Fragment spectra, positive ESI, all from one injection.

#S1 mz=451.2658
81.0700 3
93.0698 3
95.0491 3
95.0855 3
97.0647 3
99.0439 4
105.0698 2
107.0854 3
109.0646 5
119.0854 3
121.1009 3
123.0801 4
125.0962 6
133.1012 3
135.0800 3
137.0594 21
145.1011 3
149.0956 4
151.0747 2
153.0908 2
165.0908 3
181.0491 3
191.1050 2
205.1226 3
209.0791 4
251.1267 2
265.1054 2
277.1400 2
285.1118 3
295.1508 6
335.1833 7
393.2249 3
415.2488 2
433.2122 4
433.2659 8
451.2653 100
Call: By mass alone: 149.0956 C10H13O+, 145.1011 C11H13+, 133.1012 C10H13+, 119.0854 C9H11+, 109.0646 C7H9O+, 107.0854 C8H11+, 105.0698 C8H9+, 99.0439 C5H7O2+, 97.0647 C6H9O+, 95.0855 C7H11+, 95.0491 C6H7O+, 93.0698 C7H9+, 81.0700 C6H9+. Elutes at 3.8 min.

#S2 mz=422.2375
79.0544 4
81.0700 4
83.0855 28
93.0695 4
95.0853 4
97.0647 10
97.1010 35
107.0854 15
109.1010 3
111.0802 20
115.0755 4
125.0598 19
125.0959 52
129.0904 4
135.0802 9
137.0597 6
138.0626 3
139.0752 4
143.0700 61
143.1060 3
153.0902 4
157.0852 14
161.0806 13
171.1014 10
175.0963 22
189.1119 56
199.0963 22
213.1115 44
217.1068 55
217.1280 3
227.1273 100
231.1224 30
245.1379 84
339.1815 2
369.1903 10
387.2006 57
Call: Best ion formula, uncertain: C19H36NO9+. Elutes at 3.9 min.
Peaks: m/z 79.0544 C6H7+; m/z 83.0855 C6H11+; m/z 93.0695 C7H9+; m/z 95.0853 C7H11+; m/z 97.0647 C6H9O+; m/z 97.1010 C7H13+; m/z 107.0854 C8H11+; m/z 111.0802 C7H11O+; m/z 125.0598 C7H9O2+; m/z 129.0904 C7H13O2+; m/z 137.0597 C8H9O2+; m/z 143.0700 C7H11O3+; m/z 157.0852 C8H13O3+; m/z 161.0806 C7H13O4+; m/z 171.1014 C9H15O3+; m/z 175.0963 C8H15O4+; m/z 189.1119 C9H17O4+; m/z 199.0963 C10H15O4+; m/z 213.1115 C11H17O4+; m/z 217.1068 C10H17O5+; m/z 227.1273 C12H19O4+; m/z 231.1224 C11H19O5+; m/z 245.1379 C12H21O5+; m/z 369.1903 C19H29O7+ loss of 2 H2O + NH3; m/z 387.2006 C19H31O8+ loss of H2O + NH3

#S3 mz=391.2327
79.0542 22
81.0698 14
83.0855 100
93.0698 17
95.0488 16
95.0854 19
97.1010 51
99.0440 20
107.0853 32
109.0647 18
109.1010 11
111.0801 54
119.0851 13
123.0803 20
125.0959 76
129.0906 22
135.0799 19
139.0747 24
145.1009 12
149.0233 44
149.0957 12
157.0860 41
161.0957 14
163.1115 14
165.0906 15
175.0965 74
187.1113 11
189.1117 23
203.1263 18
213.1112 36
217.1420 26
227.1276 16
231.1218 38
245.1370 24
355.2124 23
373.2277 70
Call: Best ion formula, uncertain: C19H35O8+. Elutes at 3.9 min.
Peaks: m/z 79.0542 C6H7+; m/z 81.0698 C6H9+; m/z 83.0855 C6H11+; m/z 93.0698 C7H9+; m/z 95.0488 C6H7O+; m/z 95.0854 C7H11+; m/z 97.1010 C7H13+; m/z 99.0440 C5H7O2+; m/z 107.0853 C8H11+; m/z 109.0647 C7H9O+; m/z 109.1010 C8H13+; m/z 111.0801 C7H11O+; m/z 119.0851 C9H11+; m/z 129.0906 C7H13O2+; m/z 139.0747 C8H11O2+; m/z 145.1009 C11H13+; m/z 149.0233 C8H5O3+; m/z 149.0957 C10H13O+; m/z 157.0860 C8H13O3+; m/z 161.0957 C11H13O+; m/z 163.1115 C11H15O+; m/z 165.0906 C10H13O2+; m/z 175.0965 C8H15O4+; m/z 187.1113 C13H15O+; m/z 189.1117 C9H17O4+; m/z 213.1112 C11H17O4+; m/z 227.1276 C12H19O4+; m/z 231.1218 C11H19O5+; m/z 245.1370 C12H21O5+

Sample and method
Organism listed for the study: Homo sapiens
MS platform: Q Exactive
Extract: ethanol
Setting: house
Material: surface swab
Dataset: Homechem LCMS data
